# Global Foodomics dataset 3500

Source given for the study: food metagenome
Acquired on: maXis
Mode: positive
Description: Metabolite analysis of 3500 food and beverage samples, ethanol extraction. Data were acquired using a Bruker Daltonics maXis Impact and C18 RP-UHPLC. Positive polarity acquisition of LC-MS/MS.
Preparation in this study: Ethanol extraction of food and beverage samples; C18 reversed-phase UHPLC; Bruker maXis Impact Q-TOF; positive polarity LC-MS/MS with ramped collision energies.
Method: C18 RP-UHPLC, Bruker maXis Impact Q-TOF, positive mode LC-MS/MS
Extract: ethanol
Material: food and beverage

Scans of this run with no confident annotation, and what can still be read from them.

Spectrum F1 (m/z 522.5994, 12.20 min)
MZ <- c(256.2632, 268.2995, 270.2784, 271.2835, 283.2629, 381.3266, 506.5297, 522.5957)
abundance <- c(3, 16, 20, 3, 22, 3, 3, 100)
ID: Tentative composition C36H76N+. This scan alone may not settle the call.

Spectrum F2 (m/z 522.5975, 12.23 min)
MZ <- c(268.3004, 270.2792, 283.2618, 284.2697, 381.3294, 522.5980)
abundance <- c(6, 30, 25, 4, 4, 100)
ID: Tentative composition C36H76N+. This scan alone may not settle the call.

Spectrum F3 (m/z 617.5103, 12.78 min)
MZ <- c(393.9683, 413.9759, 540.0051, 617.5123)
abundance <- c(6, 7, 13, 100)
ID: Likely inorganic or metal-containing ion. This scan alone may not settle the call.

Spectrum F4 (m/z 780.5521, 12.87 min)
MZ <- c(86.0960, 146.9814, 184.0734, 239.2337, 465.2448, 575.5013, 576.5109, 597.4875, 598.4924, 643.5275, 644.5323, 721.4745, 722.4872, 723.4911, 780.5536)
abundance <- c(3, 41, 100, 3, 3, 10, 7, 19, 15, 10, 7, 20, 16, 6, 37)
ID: Tentative composition C42H80NNaO8P+. Class: Glycerophospholipids.
Peaks: 780.5536 precursor; 722.4872 C39H72NaO8P+•; 721.4745 C39H71NaO8P+ loss of C3H9N; 644.5323 C35H76NNaO5P+; 598.4924 C33H70NNaO4P+; 146.9814 C2H5NaO4P+

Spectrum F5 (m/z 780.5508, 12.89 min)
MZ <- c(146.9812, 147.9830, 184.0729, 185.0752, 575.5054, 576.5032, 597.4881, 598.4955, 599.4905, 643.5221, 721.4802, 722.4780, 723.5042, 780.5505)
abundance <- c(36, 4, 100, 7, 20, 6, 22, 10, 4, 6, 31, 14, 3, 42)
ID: Tentative composition C42H80NNaO8P+. Class: Glycerophospholipids.
Peaks: 780.5505 precursor; 721.4802 C39H71NaO8P+ loss of C3H9N; 643.5221 C41H72O3P+; 597.4881 C39H65O4+; 146.9812 C2H5NaO4P+

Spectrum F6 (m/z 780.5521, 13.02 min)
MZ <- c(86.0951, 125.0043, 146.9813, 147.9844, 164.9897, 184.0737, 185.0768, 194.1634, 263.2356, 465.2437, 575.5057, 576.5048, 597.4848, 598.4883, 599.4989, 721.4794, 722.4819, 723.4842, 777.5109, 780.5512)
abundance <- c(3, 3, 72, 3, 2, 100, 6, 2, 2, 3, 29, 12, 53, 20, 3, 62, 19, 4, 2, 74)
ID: Tentative composition C42H80NNaO8P+. Class: Glycerophospholipids.
Peaks: 780.5512 precursor; 721.4794 C39H71NaO8P+ loss of C3H9N; 146.9813 C2H5NaO4P+

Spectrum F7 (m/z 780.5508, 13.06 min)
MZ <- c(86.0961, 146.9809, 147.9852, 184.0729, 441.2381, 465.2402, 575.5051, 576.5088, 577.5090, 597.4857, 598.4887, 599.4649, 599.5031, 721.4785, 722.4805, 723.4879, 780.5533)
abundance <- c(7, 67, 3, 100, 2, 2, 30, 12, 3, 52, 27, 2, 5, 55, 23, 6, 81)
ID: Tentative composition C42H80NNaO8P+. Class: Glycerophospholipids.
Peaks: 780.5533 precursor; 721.4785 C39H71NaO8P+ loss of C3H9N; 575.5051 C37H67O4+; 146.9809 C2H5NaO4P+; 86.0961 C5H12N+

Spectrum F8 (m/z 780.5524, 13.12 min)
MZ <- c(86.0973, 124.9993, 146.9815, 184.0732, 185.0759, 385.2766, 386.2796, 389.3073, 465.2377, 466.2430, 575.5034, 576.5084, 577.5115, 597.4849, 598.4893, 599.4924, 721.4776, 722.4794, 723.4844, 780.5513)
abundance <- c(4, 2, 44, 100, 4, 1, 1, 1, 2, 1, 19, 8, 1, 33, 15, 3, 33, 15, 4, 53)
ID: Tentative composition C42H80NNaO8P+. Class: Glycerophospholipids.
Peaks: 780.5513 precursor; 721.4776 C39H71NaO8P+ loss of C3H9N; 146.9815 C2H5NaO4P+
